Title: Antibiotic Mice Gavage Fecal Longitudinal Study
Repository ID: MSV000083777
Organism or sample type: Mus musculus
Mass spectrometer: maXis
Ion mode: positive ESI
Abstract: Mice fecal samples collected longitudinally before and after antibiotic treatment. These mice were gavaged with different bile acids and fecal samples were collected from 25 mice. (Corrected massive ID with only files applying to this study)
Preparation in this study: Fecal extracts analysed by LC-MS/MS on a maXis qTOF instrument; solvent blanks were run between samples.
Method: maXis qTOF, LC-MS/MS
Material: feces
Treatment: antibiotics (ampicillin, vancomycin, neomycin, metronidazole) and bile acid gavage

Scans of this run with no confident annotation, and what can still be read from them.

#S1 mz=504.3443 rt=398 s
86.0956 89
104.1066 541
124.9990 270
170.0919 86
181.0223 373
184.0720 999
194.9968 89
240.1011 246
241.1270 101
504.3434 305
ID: Tentatively the lipid LPC O-18:3 (C26H50NO6P, [M+H]+). Estimated probability 0.52.
Peak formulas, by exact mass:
  86.0956: C5H12N+
  104.1066: C5H14NO+
  124.9990: C2H6O4P+
  170.0919: C5H17NO3P+
  184.0720: C5H15NO4P+
  504.3434: C26H51NO6P+ (precursor)

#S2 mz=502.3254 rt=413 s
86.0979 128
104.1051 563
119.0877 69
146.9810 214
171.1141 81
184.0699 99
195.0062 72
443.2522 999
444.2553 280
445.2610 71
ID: Ion formula C24H50NNaO6P+; adduct and structure open. Another ion of the same compound would help confirm this.

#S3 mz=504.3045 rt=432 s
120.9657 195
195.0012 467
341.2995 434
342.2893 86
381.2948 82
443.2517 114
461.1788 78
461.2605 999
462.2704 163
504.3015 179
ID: Tentatively the lipid LPE 18:0 (C23H48NO7P, [M+Na]+). A better scan would help confirm this. Estimated probability 0.64.
Peak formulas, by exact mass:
  195.0012: C3H9NaO6P+
  381.2948: C21H42NaO4+
  443.2517: C21H41NaO6P+ (loss of C2H7NO)
  461.2605: C21H43NaO7P+ (loss of C2H5N)
  504.3015: C23H48NNaO7P+ (precursor)

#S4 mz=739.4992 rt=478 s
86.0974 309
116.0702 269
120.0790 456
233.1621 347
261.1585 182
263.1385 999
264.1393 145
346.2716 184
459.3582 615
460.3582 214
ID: Likely formula C42H66N4O7 ([M+H]+, ion C42H67N4O7+). Likely class: Carboxylic acids and derivatives. Estimated probability 0.97.
Peak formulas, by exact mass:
  116.0702: C5H10NO2+
  120.0790: C8H10N+
  261.1585: C15H21N2O2+
  346.2716: C22H36NO2+
  459.3582: C33H47O+

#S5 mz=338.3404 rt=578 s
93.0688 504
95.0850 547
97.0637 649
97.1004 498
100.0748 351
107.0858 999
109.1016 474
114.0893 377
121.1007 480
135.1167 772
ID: Tentatively the lipid FA 22:1 amide (C22H43NO, [M+H]+). Estimated probability 0.56.
Peak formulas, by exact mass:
  93.0688: C7H9+
  95.0850: C7H11+
  97.0637: C6H9O+
  97.1004: C7H13+
  100.0748: C5H10NO+
  107.0858: C8H11+
  121.1007: C9H13+
  135.1167: C10H15+

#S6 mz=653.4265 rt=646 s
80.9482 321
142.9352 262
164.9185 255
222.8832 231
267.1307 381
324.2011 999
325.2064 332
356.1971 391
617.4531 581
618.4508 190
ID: No formula scored well. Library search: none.
